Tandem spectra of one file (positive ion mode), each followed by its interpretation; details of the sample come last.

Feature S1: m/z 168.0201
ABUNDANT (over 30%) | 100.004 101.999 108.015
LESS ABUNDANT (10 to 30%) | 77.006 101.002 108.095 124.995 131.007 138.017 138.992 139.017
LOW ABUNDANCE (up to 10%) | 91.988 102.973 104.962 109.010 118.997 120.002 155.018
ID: Likely calcium adduct ion: CaC5H8N2O2+. Confidence 0.63. RT = 37 s

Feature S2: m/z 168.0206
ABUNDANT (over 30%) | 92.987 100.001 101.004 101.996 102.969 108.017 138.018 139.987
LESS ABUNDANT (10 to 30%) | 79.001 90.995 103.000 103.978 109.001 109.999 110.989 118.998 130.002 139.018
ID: Likely calcium adduct ion: CaC5H8N2O2+. Confidence 0.63. RT = 56 s

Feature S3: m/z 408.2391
ABUNDANT (over 30%) | 173.096 [C12H13O+] 199.076 [C13H11O2+] 217.086 [C13H13O3+] 259.133 [C16H19O3+] 269.117 372.219 [C22H30NO4+] 408.240 [C22H34NO6+ (precursor)]
LESS ABUNDANT (10 to 30%) | 88.076 [C4H10NO+] 143.088 145.099 171.081 [C12H11O+] 215.141 [C15H19O+] 241.123 270.127 287.128 354.207 [C22H28NO3+] 355.192 [C22H27O4+] 373.218
ID: Tentative composition C22H34NO6+. Confidence 0.51. RT = 127 s

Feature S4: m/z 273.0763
ABUNDANT (over 30%) | 230.058 258.052 273.076 [C15H13O5+ (precursor)]
LESS ABUNDANT (10 to 30%) | 229.050 [C13H9O4+] 231.060 259.057
LOW ABUNDANCE (up to 10%) | 176.047 184.052 201.054 [C12H9O3+] 208.037 212.043 219.029 [C11H7O5+]
ID: [M+H]+ of C15H12O5; a weak lead is Griseoxanthone C, COc1cc(O)c2c(=O)c3c(C)cc(O)cc3oc2c1 or something close to it. Class: Benzopyrans. Confidence 0.57. RT = 175 s.
Possible structures for C15H12O5 [M+H]+ (probability): Griseoxanthone C, COc1cc(O)c2c(=O)c3c(C)cc(O)cc3oc2c1 0.20; Rubrofusarin, COc1cc(O)c2c(O)c3c(=O)cc(C)oc3cc2c1 0.04; other 0.76

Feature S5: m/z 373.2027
ABUNDANT (over 30%) | 128.063 143.087 [C11H11+] 171.083 199.080 217.088 [C13H13O3+] 337.182 [C22H25O3+] 355.195 [C22H27O4+]
LESS ABUNDANT (10 to 30%) | 129.071 [C10H9+] 130.078 132.058 151.046 156.061 173.099 183.087 185.064 295.168 [C20H23O2+] 338.181 356.196
ID: Tentative composition C22H29O5+. Confidence 0.59. RT = 189 s

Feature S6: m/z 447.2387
ABUNDANT (over 30%) | 211.096 [C11H15O4+] 249.148 [C15H21O3+]
LESS ABUNDANT (10 to 30%) | 133.103 [C10H13+] 151.039 [C8H7O3+] 151.108 155.031 161.092 179.106 [C11H15O2+] 205.086 [C12H13O3+] 221.151 [C14H21O2+] 247.130 [C15H19O3+] 265.142 [C15H21O4+] 429.225 [C25H33O6+] 447.236 [C25H35O7+ (precursor)]
LOW ABUNDANCE (up to 10%) | 163.041 193.091 250.150 289.142 [C17H21O4+]
ID: Tentative composition C25H35O7+. Confidence 0.51. RT = 242 s

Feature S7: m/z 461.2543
ABUNDANT (over 30%) | 211.097 [C11H15O4+]
LESS ABUNDANT (10 to 30%) | 151.039 [C8H7O3+] 155.034 [C7H7O4+] 193.087 [C11H13O3+] 212.100 251.165 [C15H23O3+] 443.245 [C26H35O6+]
LOW ABUNDANCE (up to 10%) | 127.075 [C7H11O2+] 139.039 [C7H7O3+] 153.128 [C10H17O+] 165.090 [C10H13O2+] 167.104 169.050 [C8H9O4+]
ID: C26H37O7+; most likely C26H36O7 as [M+H]+. No structure assigned. Confidence 0.83. RT = 268 s.
Possible structures for C26H36O7 [M+H]+ (probability): CC(C)CC(=O)c1c(O)cc(O)c(C(CC(C)C)C2=C(O)C(C)(C)C(=O)C(C)(C)C2=O)c1O 0.34; CC(C)CC(=O)c1c(O)cc(O)c2c1OC1(O)C(=C(O)C(C)(C)C(=O)C1(C)C)C2CC(C)C 0.12; CCCCC(=O)c1c(O)cc(O)c(C(CC(C)C)C2=C(O)C(C)(C)C(=O)C(C)(C)C2=O)c1O 0.09; other 0.45

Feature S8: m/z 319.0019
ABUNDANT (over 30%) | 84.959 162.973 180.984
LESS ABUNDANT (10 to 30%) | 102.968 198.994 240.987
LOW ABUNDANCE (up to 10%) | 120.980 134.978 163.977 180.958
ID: Reads as inorganic or metal-containing ion. Confidence 0.80. RT = 476 s

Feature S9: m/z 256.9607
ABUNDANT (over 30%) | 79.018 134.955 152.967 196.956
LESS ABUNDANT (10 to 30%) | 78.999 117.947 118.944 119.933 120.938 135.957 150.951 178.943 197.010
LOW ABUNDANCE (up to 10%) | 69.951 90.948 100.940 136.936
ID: Reads as inorganic or metal-containing ion. Confidence 0.80. RT = 478 s

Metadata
Instrument: Maxis II HD Bruker q-TOF
Preparation in this study: Pooled pure compounds per plate column, analysed by LC-ESI-MS/MS on a Maxis II HD Bruker q-TOF in positive mode with one LC method.
Sample metadata: material: N-[1-(4-methoxy-6-oxopyran-2-yl)-2-methylbutyl]acetamide; run type: standard
Dataset: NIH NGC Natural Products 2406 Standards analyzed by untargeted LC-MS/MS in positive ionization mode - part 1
Tags: Natural Products, NIH, Standards, Spectral libraries, Pure compounds
